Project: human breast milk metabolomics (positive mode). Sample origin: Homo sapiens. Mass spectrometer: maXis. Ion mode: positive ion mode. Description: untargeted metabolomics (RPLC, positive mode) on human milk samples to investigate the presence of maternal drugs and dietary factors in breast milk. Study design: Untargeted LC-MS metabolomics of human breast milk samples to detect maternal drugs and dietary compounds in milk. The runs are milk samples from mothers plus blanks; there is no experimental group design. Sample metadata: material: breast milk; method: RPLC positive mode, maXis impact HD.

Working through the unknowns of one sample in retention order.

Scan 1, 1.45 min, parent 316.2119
above 25% of base peak: [99.0452 [C5H7O2+], 115.0392 [C5H7O3+], 159.0663 [C7H11O4+ (loss of C9H19NO)], 216.1233 [C10H18NO4+ (loss of C6H12O)]]
5-25%: [66.9977, 85.0654 [C5H9O+], 102.0895, 116.0460, 123.1153, 126.0555 [C6H8NO2+ (loss of C10H22O3)], 144.0671 [C6H10NO3+ (loss of C10H20O2)], 160.0687, 161.0691, 176.0929 [C7H14NO4+ (loss of C9H16O)], 181.1646, 217.1266, 242.1355, 260.1413, 270.9351, 316.2143 [precursor]]
below 5%: [103.0960, 220.9609]
Assignment: [M+H]+ of C16H29NO5; best candidate, uncertain: COC(=O)CCC(=O)OCCN1C(C)(C)CC(O)CC1(C)C. Confidence 0.68.
Candidates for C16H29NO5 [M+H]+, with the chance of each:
- COC(=O)CCC(=O)OCCN1C(C)(C)CC(O)CC1(C)C, p=0.68
- C=C(CC(=O)OC)OOCCN1C(C)(C)CC(O)CC1(C)C, p=0.03
- something else, p=0.29

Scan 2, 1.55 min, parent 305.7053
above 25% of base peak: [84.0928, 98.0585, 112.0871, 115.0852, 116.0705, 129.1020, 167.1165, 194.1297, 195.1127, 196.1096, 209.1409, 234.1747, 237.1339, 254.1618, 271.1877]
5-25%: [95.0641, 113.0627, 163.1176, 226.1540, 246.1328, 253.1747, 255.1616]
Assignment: No confident formula. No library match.

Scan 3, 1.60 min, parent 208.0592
above 25% of base peak: [162.0559 [C9H8NO2+ (loss of CH2O2)], 163.0576]
5-25%: [82.0906, 92.0493 [C6H6N+ (loss of C4H4O4)], 105.0285, 116.0507 [C8H6N+ (loss of C2H4O4)], 132.0422, 134.0611 [C8H8NO+ (loss of C2H2O3)], 135.9795, 139.0050, 144.0442 [C9H6NO+ (loss of CH2O2 + H2O)], 146.0553, 148.0343, 148.0609, 160.9110, 164.1855, 168.9263, 169.9199, 174.0544, 182.9052, 186.9356, 187.9399]
Assignment: Ion C10H10NO4+, likely [M+H]+ of C10H9NO4; structure open. Likely class: Indoles and derivatives. A better scan would help confirm this. Confidence 0.92.
Candidates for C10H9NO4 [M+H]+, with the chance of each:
- 2-(7-hydroxy-2-oxo-1,3-dihydroindol-3-yl)acetic acid, O=C(O)CC1C(=O)Nc2c(O)cccc21, p=0.12
- 2-(6-hydroxy-2-oxo-1,3-dihydroindol-3-yl)acetic acid, O=C(O)CC1C(=O)Nc2cc(O)ccc21, p=0.04
- 2-(5-hydroxy-2-oxo-1,3-dihydroindol-3-yl)acetic acid, O=C(O)CC1C(=O)Nc2ccc(O)cc21 (in silico), p=0.03
- something else, p=0.81

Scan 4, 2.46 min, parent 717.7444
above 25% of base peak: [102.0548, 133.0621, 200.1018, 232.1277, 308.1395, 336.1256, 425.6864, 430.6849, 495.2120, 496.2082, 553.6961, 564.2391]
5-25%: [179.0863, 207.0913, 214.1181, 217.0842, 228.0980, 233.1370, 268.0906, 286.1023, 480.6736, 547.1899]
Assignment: By mass alone: 102.0548 C4H8NO2+. No confident formula. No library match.

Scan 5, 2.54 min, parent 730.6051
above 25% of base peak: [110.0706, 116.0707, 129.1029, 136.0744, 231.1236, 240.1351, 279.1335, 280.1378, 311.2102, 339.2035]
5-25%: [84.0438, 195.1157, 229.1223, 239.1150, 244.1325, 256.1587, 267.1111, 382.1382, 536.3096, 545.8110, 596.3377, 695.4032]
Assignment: By mass alone: 116.0707 C5H10NO2+. No confident formula. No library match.

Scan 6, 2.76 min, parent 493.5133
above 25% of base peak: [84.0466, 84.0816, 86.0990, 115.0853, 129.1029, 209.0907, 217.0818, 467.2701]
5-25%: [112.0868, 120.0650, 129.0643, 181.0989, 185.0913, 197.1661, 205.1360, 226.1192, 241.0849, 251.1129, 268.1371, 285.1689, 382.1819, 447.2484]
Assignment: By mass alone: 120.0650 C4H10NO3+, 115.0853 C5H11N2O+, 84.0816 C5H10N+. No confident formula. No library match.

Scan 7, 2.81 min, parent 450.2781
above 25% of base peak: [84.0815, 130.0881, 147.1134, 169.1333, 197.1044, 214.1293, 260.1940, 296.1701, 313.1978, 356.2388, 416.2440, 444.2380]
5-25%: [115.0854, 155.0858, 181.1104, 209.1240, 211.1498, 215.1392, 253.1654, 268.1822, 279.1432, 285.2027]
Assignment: By mass alone: 130.0881 C6H12NO2+, 115.0854 C5H11N2O+, 84.0815 C5H10N+. No confident formula. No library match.

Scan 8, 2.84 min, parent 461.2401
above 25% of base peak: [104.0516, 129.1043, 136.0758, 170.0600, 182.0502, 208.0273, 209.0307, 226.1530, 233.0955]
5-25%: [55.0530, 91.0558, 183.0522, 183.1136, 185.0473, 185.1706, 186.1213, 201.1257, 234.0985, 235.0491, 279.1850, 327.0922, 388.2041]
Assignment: By mass alone: 55.0530 C4H7+. No confident formula. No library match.

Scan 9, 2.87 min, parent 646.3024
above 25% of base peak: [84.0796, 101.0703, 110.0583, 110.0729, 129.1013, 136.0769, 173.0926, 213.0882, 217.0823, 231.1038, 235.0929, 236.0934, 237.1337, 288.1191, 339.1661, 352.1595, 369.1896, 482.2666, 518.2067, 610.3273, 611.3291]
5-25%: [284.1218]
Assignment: Precursor loses HCl to 610.3273. By mass alone: 101.0703 C4H9N2O+, 84.0796 C5H10N+. No confident formula. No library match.

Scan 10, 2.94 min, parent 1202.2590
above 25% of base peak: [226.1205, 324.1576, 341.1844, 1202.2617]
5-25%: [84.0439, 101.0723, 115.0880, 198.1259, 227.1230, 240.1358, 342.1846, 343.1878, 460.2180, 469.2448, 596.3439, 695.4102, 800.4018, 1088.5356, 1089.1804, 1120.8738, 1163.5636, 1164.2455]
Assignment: By mass alone: 115.0880 C5H11N2O+, 101.0723 C4H9N2O+. No confident formula. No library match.

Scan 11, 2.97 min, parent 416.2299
above 25% of base peak: [145.0503 [C6H9O4+], 202.1089 [C9H16NO4+]]
5-25%: [98.9272, 101.0241 [C4H5O3+], 102.0929 [C5H12NO+], 112.0859, 115.0390 [C5H7O3+], 123.1171 [C9H15+], 151.0128, 166.8410, 181.0613, 183.1506, 193.1413, 195.1110, 203.1105, 216.1194, 228.1223 [C11H18NO4+ (loss of C9H16O4)], 239.0443, 253.1602 [C18H21O+ (loss of C2H13NO7)], 254.1609 [C10H24NO6+ (loss of C10H10O2)], 255.1631, 416.2291 [precursor]]
Assignment: Ion C20H34NO8+, likely [M+H]+ of C20H33NO8; structure open. A better scan would help confirm this. Confidence 0.86.

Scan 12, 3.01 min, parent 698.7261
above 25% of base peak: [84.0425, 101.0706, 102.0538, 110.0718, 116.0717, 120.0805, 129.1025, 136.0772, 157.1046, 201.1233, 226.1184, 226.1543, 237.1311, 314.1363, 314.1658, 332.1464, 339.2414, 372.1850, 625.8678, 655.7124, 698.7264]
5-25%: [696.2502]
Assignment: By mass alone: 116.0717 C5H10NO2+, 102.0538 C4H8NO2+, 101.0706 C4H9N2O+. No confident formula. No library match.

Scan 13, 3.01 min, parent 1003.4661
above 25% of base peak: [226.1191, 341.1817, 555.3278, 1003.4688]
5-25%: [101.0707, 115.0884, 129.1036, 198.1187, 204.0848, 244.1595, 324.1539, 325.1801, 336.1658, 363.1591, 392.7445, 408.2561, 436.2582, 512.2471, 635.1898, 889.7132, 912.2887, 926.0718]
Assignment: By mass alone: 115.0884 C5H11N2O+, 101.0707 C4H9N2O+. No confident formula. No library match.

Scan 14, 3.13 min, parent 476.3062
above 25% of base peak: [133.0862 [C6H13O3+], 203.0546 [C8H11O6+], 260.1110 [C11H18NO6+], 261.1149]
5-25%: [63.0657, 81.0706 [C6H9+], 86.0938, 89.0598 [C4H9O2+], 102.0898, 115.0371, 121.0864 [C5H13O3+], 124.1194, 133.0513 [C5H9O4+], 134.0913, 177.1157, 178.0793, 237.1428, 263.1249, 265.1613, 283.1698, 286.1258, 474.2362]
Assignment: Best ion formula, uncertain: C20H46NO11+. Confidence 0.59.

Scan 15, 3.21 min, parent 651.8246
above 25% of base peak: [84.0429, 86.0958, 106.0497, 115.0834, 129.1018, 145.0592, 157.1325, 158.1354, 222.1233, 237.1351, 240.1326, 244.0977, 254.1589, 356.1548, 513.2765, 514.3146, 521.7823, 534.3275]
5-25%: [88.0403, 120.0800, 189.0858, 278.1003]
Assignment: By mass alone: 106.0497 C3H8NO3+, 88.0403 C3H6NO2+, 86.0958 C5H12N+. No confident formula. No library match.

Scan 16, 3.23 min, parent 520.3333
above 25% of base peak: [89.0610 [C4H9O2+ from *CCOCCO], 133.0863 [C6H13O3+ from *CCOCCOCCO], 177.1123 [C8H17O4+ from *CCOCCOCCOCCO], 213.1238, 503.3094 [C22H47O12+ (loss of NH3)]]
5-25%: [69.9903, 99.0573, 110.0710, 112.0885, 136.0749, 167.0853 [C13H11+], 172.0751 [C11H10NO+], 203.1624, 221.1357, 263.1116 [C11H19O7+], 299.1349, 313.0946, 320.1333, 339.1556, 439.4976, 499.7815, 520.3400 [precursor]]
Assignment: Likely undecaethylene glycol, OCCOCCOCCOCCOCCOCCOCCOCCOCCOCCOCCO (C22H46O12, [M+NH4]+). Confidence 0.81.
Candidates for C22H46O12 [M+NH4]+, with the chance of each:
- undecaethylene glycol, OCCOCCOCCOCCOCCOCCOCCOCCOCCOCCOCCO, p=0.81
- something else, p=0.19

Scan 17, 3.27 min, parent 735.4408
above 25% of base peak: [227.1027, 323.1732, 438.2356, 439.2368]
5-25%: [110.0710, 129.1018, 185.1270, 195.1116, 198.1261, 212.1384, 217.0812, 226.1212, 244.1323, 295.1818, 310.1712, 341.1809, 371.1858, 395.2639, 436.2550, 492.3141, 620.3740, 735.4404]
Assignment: No confident formula. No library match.

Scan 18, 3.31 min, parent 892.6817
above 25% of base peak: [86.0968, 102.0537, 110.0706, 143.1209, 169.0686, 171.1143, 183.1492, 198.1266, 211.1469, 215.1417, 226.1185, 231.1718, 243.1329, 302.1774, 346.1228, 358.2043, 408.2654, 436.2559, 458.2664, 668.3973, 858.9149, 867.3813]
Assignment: By mass alone: 102.0537 C4H8NO2+, 86.0968 C5H12N+. No confident formula. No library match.

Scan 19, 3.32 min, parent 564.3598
above 25% of base peak: [89.0598 [C4H9O2+], 133.0859 [C6H13O3+], 177.1133 [C8H17O4+], 221.1456, 226.1579 [C16H20N+], 547.3331 [C24H51O13+ (loss of NH3)]]
5-25%: [84.0820, 99.0573, 102.0513, 115.0521, 128.1157, 131.0711 [C6H11O3+], 134.0878, 164.0558 [C5H10NO5+], 185.1653, 226.1148, 265.1620 [C19H21O+], 301.9676, 323.1778, 353.2090, 500.2169, 548.3294 [C23H50NO13+ (loss of CH4)]]
Assignment: Best ion formula, uncertain: C24H54NO13+. Likely class: Organooxygen compounds. Confidence 0.76.

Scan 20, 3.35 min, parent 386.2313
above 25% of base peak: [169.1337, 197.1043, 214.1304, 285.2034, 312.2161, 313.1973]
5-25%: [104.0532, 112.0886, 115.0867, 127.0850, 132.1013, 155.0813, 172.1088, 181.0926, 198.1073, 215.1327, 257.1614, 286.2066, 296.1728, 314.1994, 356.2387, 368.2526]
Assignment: By mass alone: 115.0867 C5H11N2O+. No confident formula. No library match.

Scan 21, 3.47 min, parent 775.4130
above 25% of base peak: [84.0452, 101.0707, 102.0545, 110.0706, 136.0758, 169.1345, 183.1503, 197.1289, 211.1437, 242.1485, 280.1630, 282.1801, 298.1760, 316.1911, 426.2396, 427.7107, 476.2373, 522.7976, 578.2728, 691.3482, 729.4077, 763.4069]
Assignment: Precursor loses CH2O2 to 729.4077. By mass alone: 102.0545 C4H8NO2+, 101.0707 C4H9N2O+, 84.0452 C4H6NO+. No confident formula. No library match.

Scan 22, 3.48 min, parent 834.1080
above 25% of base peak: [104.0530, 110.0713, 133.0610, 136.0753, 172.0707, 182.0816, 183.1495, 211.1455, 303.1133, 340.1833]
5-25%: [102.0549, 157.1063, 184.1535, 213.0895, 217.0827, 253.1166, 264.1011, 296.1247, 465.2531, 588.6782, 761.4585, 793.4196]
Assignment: By mass alone: 172.0707 C6H10N3O3+, 102.0549 C4H8NO2+. No confident formula. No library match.
